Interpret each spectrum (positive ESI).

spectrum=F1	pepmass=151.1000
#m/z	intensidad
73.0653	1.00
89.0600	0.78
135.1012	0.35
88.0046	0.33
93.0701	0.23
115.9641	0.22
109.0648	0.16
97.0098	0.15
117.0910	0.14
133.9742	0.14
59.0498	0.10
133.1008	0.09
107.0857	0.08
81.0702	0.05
Low-mass fragments fit 109.0648 C7H9O+, 107.0857 C8H11+, 93.0701 C7H9+. Formula: undetermined. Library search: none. Elutes at 9.4 min.

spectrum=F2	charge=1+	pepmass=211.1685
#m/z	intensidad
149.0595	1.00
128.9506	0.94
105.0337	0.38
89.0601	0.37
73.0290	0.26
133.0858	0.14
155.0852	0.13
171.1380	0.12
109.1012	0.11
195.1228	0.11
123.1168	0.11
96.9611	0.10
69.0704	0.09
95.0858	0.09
Likely formula C13H22O2 ([M+H]+, ion C13H23O2+). Some main peaks are unassigned, so the spectrum may be mixed. Elutes at 9.5 min.

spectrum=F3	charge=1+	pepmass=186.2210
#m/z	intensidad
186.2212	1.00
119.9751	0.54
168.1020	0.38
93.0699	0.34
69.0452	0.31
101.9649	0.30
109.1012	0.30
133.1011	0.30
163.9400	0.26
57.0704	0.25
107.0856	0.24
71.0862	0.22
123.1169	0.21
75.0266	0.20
Tentative composition C12H28N+. Some main peaks are unassigned, so the spectrum may be mixed. Elutes at 9.3 min.

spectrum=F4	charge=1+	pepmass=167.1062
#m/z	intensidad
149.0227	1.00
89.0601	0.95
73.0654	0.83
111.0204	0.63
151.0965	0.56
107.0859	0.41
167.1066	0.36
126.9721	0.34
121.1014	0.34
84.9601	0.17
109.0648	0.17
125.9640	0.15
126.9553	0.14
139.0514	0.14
The ion is C10H15O2+. Elutes at 9.4 min.

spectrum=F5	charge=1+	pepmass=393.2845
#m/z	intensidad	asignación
376.2583	1.00	C21H34N3O3+ (NH3 lost)
149.0233	0.31	C8H5O3+
377.2629	0.15
150.0267	0.05
114.0917	0.03
125.8747	0.03
115.8672	0.03
72.0712	0.03
Tentative composition C21H37N4O3+. (p = 0.64). Elutes at 9.3 min.
Candidates for C21H33N3O3 [M+NH4]+, with the chance of each: 25% CC(C)(C)C(=O)Nc1cc(NC(=O)C(C)(C)C)cc(NC(=O)C(C)(C)C)c1 | 75% not listed

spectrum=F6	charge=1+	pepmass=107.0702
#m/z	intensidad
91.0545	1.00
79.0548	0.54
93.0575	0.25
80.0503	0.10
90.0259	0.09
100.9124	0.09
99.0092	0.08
The ion is C4H11O3+. This scan alone may not settle the call. Some main peaks are unassigned, so the spectrum may be mixed. Elutes at 9.2 min.

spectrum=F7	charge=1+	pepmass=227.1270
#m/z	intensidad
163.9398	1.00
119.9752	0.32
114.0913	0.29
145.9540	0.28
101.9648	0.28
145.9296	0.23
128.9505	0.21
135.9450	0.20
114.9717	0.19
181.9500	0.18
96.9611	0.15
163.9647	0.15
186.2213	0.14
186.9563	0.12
The ion is C12H19O4+. This scan alone may not settle the call. Some main peaks are unassigned, so the spectrum may be mixed. Elutes at 9.5 min.

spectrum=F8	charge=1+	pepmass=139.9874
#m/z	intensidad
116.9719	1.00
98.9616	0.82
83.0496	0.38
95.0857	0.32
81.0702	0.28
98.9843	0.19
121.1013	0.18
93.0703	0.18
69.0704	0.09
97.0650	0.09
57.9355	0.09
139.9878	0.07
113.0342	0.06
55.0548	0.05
Formula: undetermined. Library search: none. Elutes at 9.6 min.

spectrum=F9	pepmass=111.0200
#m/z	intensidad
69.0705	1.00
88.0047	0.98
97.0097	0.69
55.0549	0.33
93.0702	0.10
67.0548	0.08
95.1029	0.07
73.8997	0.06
Formula: undetermined. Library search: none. Elutes at 9.2 min.

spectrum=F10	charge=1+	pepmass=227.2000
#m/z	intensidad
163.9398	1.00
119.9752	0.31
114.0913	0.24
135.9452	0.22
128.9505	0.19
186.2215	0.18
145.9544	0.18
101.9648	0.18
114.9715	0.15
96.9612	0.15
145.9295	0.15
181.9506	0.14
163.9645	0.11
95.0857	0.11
Tentative composition C14H27O2+. Some main peaks are unassigned, so the spectrum may be mixed. Elutes at 9.5 min.

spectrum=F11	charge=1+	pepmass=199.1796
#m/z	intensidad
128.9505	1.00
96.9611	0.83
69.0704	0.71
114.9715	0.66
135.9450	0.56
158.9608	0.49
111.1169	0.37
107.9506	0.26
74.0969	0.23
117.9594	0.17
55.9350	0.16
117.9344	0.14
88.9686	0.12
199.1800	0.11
Tentative composition C11H23N2O+. Another ion of the same compound would help confirm this. Some main peaks are unassigned, so the spectrum may be mixed. Elutes at 9.2 min.

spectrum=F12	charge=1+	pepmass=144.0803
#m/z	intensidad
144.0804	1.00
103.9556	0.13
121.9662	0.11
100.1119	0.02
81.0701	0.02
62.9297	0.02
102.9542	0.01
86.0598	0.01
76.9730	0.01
Tentative composition C10H10N+. Elutes at 9.4 min.

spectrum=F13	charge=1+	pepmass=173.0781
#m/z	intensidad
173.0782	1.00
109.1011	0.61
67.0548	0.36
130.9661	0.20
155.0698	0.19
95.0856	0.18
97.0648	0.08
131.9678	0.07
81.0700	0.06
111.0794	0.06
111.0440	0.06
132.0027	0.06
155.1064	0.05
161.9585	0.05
Tentative composition C6H14NaO4+. Elutes at 9.2 min.

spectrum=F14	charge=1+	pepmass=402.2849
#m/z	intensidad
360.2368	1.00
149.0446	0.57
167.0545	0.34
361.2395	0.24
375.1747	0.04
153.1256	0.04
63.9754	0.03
Likely siloxane background ion. (p = 0.95). Elutes at 9.2 min.

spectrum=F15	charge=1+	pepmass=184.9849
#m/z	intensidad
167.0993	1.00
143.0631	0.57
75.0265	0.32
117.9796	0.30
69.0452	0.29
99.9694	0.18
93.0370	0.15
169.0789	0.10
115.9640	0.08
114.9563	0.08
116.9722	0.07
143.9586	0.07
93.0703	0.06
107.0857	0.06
Formula: undetermined. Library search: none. Elutes at 9.5 min.

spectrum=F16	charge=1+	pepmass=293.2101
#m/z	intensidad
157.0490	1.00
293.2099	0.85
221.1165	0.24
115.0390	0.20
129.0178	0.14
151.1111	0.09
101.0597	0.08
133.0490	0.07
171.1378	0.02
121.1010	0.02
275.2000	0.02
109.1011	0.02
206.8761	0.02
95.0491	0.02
The ion is C18H29O3+. This scan alone may not settle the call. Elutes at 9.5 min.

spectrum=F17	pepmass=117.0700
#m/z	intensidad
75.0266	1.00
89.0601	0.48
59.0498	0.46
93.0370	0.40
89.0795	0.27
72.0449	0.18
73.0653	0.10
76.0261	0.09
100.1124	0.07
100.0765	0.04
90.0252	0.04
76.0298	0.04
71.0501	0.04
Tentative composition C9H9+. Another ion of the same compound would help confirm this. Some main peaks are unassigned, so the spectrum may be mixed. Elutes at 9.6 min.

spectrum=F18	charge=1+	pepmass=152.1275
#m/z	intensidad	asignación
73.0653	1.00	C4H9O+ (C2H9NO2 lost)
89.0600	0.49	C4H9O2+ (C2H9NO lost)
135.1012	0.37	C6H15O3+ (NH3 lost)
88.0046	0.19
117.0910	0.17	C6H13O2+ (H2O + NH3 lost)
115.9640	0.16
59.0498	0.13	C3H7O+ (C3H11NO2 lost)
97.0097	0.11
133.9743	0.08
100.0144	0.07
89.0023	0.06
138.9797	0.05
117.9595	0.05
98.0076	0.04
[M+NH4]+ of C6H14O3; best candidate, uncertain: 2-(2-Ethoxyethoxy)ethanol, CCOCCOCCO. (p = 0.65). Elutes at 9.3 min.
Candidates for C6H14O3 [M+NH4]+, with the chance of each: 65% 2-(2-Ethoxyethoxy)ethanol, CCOCCOCCO | 35% not listed

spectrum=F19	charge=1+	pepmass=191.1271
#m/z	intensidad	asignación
59.0499	1.00	C3H7O+
111.9687	0.24
119.0494	0.13
120.0532	0.10
147.1166	0.10
87.0447	0.09	C4H7O2+
107.0855	0.08	C8H11+ (CH8O4 lost)
119.0861	0.07	C9H11+ (H8O4 lost)
175.1483	0.07
135.1164	0.06
135.0440	0.06
133.1011	0.06
67.8949	0.04
The ion is C9H19O4+. (p = 0.99). Elutes at 9.4 min.
Candidates for C9H20O5 [M+H-H2O]+, with the chance of each: 22% COCCOCCOCCOCCO | 78% not listed

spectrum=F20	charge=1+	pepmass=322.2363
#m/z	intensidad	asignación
85.0652	1.00	C5H9O+
133.1009	0.88	C10H13+
225.1634	0.77	C17H21+ (C2H11NO3 lost)
269.1890	0.67	C19H25O+ (2 H2O + NH3 lost)
251.1795	0.66	C19H23+ (H9NO3 lost)
209.1326	0.60	C16H17+
227.1791	0.45	C17H23+ (C2H9NO3 lost)
133.0644	0.44	C9H9O+
185.1321	0.39
211.1483	0.26	C16H19+
183.1175	0.26
81.0703	0.19	C6H9+
227.1428	0.18	C16H19O+ (C3H13NO2 lost)
99.0806	0.11	C6H11O+
Tentative composition C19H32NO3+. (p = 0.73). Elutes at 9.2 min.

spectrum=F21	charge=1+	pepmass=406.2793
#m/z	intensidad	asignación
201.1477	1.00	C11H21O3+
227.1274	0.62
171.1009	0.59	C9H15O3+
245.1375	0.49	C12H21O5+
125.0962	0.29	C8H13O+
57.0705	0.23	C4H9+
97.1015	0.12	C7H13+
371.2412	0.11	C20H35O6+ (H2O + NH3 lost)
189.1127	0.08	C9H17O4+
228.1311	0.07
226.8819	0.06
127.1114	0.06	C8H15O+
202.1512	0.06
291.6858	0.06
Tentative composition C20H40NO7+. Elutes at 9.3 min.

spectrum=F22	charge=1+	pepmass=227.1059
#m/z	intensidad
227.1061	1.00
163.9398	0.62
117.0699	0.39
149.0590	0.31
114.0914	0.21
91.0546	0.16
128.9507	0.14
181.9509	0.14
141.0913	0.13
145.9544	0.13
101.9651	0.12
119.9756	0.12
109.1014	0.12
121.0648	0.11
The ion is C15H15O2+. This scan alone may not settle the call. Elutes at 9.3 min.

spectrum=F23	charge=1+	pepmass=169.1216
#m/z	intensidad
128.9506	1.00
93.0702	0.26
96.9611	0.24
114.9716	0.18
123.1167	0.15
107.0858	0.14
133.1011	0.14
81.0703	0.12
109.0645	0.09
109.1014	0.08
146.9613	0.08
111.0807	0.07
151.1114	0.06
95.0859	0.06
Likely formula C10H16O2 ([M+H]+, ion C10H17O2+). Some main peaks are unassigned, so the spectrum may be mixed. Elutes at 9.3 min.

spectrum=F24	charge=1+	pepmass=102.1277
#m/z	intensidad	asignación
102.1279	1.00	precursor
74.0970	0.16	C4H12N+ (C2H4 lost)
74.0605	0.09
60.0449	0.05
58.0656	0.02	C3H8N+ (C3H8 lost)
61.0289	0.02
85.0286	0.02
90.0228	0.01
56.0193	0.01
56.0615	0.01
Likely Triethylamine, CCN(CC)CC (C6H15N, [M+H]+). Class: Organonitrogen compounds. (p = 0.79). Elutes at 9.5 min.
Candidates for C6H15N [M+H]+, with the chance of each: 79% Triethylamine, CCN(CC)CC | 21% not listed

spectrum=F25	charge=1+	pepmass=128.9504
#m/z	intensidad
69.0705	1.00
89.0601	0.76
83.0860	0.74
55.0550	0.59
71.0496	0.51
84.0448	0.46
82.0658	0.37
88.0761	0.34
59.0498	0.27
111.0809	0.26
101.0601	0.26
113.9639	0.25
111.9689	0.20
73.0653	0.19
Formula: undetermined. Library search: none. Elutes at 9.4 min.

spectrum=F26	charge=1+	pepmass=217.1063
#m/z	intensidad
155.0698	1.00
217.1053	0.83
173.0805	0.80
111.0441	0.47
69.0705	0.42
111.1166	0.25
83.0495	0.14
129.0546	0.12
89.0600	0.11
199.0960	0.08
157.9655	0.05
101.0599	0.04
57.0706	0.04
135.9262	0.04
Formula candidates: C10H17O5+ 0.82. The first would be C10H16O5 as [M+H]+. Under C10H17O5+: assigned ions: 199.0960 C10H15O4+, 173.0805 C8H13O4+, 155.0698 C8H11O3+, 129.0546 C6H9O3+, 111.1166 C8H15+, 111.0441 C6H7O2+, 89.0600 C4H9O2+, 83.0495 C5H7O+, 69.0705 C5H9+. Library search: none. Elutes at 9.4 min.

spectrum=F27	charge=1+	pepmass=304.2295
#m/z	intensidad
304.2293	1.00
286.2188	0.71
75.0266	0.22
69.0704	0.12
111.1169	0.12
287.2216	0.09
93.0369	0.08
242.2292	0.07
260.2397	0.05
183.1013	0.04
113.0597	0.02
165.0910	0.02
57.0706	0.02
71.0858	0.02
Mass differences fit H2O to 286.2188. Formula candidates: C16H34NO2S+ 0.55. The first would be C16H33NO2S as [M+H]+. Under C16H34NO2S+: fragment formulas: 286.2188 C16H32NOS+, 260.2397 C15H34NS+, 111.1169 C8H15+, 93.0369 C3H9OS+, 75.0266 C3H7S+, 69.0704 C5H9+. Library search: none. Elutes at 9.3 min.

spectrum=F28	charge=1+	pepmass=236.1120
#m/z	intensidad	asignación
159.0649	1.00	C7H11O4+ (C2H7NO2 lost)
101.0601	0.39	C5H9O2+
89.0598	0.36	C4H9O2+
154.9666	0.15
57.0706	0.13	C4H9+
107.0857	0.11	C8H11+
57.0341	0.10	C3H5O+
166.9848	0.10
189.1627	0.10
59.0497	0.08	C3H7O+
121.1009	0.08
126.9722	0.07
161.1346	0.07
81.0330	0.07	C5H5O+
Likely triacetin, CC(=O)OCC(COC(C)=O)OC(C)=O (C9H14O6, [M+NH4]+). Class: Carboxylic acids and derivatives. (p = 0.70). Elutes at 9.3 min.
Candidates for C9H14O6 [M+NH4]+, with the chance of each: 70% triacetin, CC(=O)OCC(COC(C)=O)OC(C)=O | 6% 1,1-diacetyloxypropan-2-yl acetate, CC(=O)OC(C)C(OC(C)=O)OC(C)=O | 24% not listed

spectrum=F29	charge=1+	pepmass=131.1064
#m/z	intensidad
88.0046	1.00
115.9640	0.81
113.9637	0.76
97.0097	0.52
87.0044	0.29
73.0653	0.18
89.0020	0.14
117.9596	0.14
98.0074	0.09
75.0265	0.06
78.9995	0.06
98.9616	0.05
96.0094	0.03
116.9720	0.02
Likely formula C7H14O2 ([M+H]+, ion C7H15O2+). Some main peaks are unassigned, so the spectrum may be mixed. Elutes at 9.5 min.

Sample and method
Organisms in the study include: Bacteria, Fungi
MS platform: Q Exactive Plus
This injection: setting: high humidity chamber (94% relative humidity); material: building material coupon swab
Dataset: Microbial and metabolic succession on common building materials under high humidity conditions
Keywords: metabolomics, built environment
